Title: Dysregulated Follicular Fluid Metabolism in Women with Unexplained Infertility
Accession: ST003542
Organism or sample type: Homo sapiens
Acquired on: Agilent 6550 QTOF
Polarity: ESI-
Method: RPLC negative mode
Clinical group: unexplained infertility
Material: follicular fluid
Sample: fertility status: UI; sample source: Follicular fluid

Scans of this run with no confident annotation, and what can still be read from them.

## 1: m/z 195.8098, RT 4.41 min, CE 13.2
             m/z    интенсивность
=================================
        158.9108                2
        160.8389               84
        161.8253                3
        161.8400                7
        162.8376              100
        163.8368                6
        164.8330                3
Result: Likely inorganic or metal-containing ion. (p = 0.80)

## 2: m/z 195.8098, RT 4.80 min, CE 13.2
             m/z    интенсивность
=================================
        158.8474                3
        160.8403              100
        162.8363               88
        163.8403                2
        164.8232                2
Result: Likely inorganic or metal-containing ion. (p = 0.80)

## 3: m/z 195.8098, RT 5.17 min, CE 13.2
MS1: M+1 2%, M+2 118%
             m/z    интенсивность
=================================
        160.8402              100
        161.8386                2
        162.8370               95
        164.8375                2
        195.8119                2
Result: Likely inorganic or metal-containing ion. (p = 0.80)

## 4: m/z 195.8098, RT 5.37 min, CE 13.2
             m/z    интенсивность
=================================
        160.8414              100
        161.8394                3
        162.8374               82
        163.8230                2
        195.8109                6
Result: Likely inorganic or metal-containing ion. (p = 0.80)

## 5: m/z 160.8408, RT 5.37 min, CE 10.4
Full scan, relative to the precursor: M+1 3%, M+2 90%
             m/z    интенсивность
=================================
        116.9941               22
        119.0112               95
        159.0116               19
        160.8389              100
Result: Likely inorganic or metal-containing ion. This scan alone may not settle the call. (p = 0.77)

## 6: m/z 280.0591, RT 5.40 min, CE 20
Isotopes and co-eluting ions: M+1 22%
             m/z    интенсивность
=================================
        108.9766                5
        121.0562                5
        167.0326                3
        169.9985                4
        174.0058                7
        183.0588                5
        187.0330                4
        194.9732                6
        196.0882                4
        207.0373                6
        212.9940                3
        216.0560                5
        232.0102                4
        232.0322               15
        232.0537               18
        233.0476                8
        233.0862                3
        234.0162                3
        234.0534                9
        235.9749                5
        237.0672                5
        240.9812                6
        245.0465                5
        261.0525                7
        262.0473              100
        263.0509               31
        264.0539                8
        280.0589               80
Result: Tentative composition C16H10NO4-. (p = 0.58).
Peaks: m/z 234.0534 C15H8NO2- loss of CH2O2; m/z 280.0589 C16H10NO4- precursor

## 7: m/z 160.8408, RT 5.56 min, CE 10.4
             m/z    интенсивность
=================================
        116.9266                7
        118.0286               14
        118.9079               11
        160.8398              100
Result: Likely inorganic or metal-containing ion. (p = 0.80)

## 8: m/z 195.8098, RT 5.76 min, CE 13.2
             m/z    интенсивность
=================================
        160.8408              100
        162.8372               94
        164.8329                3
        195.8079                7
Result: Likely inorganic or metal-containing ion. (p = 0.80)

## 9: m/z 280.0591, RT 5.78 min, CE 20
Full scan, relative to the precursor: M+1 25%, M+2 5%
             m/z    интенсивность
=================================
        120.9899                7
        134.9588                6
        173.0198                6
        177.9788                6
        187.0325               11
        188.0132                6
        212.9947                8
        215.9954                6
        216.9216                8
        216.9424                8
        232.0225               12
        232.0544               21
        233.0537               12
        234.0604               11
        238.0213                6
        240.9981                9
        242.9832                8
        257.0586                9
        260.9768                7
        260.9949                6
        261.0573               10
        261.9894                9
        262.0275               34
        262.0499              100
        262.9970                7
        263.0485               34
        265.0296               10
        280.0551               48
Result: Tentative composition C16H10NO4-.

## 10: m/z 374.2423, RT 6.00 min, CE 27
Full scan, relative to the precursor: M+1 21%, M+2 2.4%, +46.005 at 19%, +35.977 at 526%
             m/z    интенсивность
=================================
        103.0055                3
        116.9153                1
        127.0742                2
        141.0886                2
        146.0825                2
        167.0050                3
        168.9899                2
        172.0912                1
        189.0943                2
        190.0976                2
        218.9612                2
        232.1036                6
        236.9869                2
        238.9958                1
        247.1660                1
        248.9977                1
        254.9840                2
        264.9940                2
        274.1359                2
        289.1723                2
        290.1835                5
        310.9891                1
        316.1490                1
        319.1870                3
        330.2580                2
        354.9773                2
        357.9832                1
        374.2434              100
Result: Tentative composition C21H32N3O3-. Another ion of the same compound would help confirm this.

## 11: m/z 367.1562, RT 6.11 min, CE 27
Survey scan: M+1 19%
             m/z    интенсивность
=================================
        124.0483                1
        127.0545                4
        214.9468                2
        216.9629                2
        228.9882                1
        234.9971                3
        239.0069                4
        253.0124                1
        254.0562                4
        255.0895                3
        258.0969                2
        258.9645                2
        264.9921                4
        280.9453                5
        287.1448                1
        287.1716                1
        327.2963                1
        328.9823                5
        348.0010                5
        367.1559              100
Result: Tentative composition C19H27O5S-. This scan alone may not settle the call.

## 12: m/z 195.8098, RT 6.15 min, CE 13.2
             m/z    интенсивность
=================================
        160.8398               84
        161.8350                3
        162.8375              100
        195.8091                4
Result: Likely inorganic or metal-containing ion. (p = 0.80)

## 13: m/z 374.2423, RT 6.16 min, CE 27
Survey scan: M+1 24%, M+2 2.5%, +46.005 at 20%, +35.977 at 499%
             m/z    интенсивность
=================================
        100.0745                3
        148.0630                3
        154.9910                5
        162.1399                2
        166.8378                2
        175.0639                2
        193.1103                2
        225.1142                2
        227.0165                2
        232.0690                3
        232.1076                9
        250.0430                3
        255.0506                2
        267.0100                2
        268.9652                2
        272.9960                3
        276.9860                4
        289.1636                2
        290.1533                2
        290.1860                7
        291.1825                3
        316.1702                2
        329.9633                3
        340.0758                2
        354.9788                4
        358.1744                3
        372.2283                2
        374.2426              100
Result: Tentative composition C21H32N3O3-. Another ion of the same compound would help confirm this.

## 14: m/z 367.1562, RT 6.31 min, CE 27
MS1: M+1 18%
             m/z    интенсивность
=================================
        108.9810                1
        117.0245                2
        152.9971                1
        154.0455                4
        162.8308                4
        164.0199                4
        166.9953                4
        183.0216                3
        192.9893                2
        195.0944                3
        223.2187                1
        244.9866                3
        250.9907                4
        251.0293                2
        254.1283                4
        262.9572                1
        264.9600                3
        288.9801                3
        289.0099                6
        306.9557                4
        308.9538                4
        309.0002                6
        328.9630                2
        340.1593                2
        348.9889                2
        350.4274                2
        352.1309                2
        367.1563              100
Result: Tentative composition C19H27O5S-. This scan alone may not settle the call.

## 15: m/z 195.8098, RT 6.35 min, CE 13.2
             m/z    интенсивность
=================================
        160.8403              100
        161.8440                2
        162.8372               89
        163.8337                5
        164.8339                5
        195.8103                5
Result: Likely inorganic or metal-containing ion. (p = 0.80)

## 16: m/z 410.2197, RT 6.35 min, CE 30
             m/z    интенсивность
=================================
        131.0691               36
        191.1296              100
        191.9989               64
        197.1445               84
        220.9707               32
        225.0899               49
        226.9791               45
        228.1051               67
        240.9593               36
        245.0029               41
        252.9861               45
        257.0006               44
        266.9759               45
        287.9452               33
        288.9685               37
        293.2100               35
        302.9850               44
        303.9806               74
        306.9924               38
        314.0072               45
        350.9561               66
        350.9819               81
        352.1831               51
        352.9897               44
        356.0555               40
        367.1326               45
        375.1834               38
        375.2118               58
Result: Mass differences fit H2O + NH3 to 375.1834. No formula scored well. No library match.

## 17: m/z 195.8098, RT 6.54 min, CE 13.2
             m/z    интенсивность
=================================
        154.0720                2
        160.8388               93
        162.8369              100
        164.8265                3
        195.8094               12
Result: Likely inorganic or metal-containing ion. (p = 0.80)

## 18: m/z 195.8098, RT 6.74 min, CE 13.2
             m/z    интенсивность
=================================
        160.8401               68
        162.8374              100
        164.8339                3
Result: Likely inorganic or metal-containing ion. (p = 0.80)

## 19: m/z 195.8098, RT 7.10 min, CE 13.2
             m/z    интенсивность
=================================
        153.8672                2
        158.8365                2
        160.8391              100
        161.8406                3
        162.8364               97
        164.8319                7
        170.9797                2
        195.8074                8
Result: Likely inorganic or metal-containing ion. (p = 0.80)
